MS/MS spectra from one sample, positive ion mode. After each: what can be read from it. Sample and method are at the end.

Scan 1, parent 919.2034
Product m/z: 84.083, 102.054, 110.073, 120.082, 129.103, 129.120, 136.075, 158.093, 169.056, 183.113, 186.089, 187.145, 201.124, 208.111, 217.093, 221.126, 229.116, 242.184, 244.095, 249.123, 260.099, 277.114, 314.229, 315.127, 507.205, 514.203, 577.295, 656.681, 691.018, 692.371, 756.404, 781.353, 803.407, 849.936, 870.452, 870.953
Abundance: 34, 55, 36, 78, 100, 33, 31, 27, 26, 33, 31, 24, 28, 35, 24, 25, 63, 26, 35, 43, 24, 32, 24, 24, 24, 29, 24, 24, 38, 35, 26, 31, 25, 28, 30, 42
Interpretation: By mass alone: 129.103 C6H13N2O+, 120.082 C8H10N+, 102.054 C4H8NO2+. Possible markers: 120.082 (phenylalanine immonium). Retention 333 s.

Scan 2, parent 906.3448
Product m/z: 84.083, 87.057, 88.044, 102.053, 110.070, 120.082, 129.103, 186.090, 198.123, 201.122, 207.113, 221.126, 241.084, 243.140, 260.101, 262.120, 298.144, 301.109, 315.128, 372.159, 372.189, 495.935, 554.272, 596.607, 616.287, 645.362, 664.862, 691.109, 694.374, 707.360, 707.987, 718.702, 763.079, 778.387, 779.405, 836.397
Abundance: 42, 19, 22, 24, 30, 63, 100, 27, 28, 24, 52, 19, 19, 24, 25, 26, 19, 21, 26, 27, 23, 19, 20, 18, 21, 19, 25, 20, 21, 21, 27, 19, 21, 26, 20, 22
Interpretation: By mass alone: 129.103 C6H13N2O+, 120.082 C8H10N+. Possible markers: 120.082 (phenylalanine immonium). Retention 308 s.

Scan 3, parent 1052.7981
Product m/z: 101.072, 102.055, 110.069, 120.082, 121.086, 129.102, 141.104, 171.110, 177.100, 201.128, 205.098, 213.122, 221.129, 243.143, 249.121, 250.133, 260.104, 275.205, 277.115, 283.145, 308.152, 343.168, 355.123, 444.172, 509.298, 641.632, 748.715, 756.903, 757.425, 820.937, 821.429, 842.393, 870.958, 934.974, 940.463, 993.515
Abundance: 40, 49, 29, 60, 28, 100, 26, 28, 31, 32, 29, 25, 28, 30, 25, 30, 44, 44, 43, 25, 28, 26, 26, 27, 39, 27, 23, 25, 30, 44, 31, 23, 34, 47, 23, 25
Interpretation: By mass alone: 141.104 C7H13N2O+, 120.082 C8H10N+, 102.055 C4H8NO2+, 101.072 C4H9N2O+. Possible markers: 120.082 (phenylalanine immonium). Retention 324 s.

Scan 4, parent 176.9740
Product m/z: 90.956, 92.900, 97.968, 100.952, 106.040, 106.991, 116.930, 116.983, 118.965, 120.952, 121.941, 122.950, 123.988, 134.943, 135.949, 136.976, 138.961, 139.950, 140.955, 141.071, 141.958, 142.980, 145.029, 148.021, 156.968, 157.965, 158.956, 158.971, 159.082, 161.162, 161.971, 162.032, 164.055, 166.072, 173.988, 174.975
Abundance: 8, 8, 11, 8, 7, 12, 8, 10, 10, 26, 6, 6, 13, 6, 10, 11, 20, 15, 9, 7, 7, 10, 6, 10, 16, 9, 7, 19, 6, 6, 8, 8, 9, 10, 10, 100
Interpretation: Precursor loses HF to 156.968. Retention 97 s.

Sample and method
Acquired on: maXis
Study design: Fecal metabolomics of young male mice given human milk oligosaccharides or related oligosaccharides (2FL, 3SL, 6SL, GOS, pooled HMO) in drinking water. Feces were sampled before, during and after treatment to follow the metabolic effect over time.
This injection: run type: blank; method: C18 reverse phase, positive ESI LC-MS/MS
Accession: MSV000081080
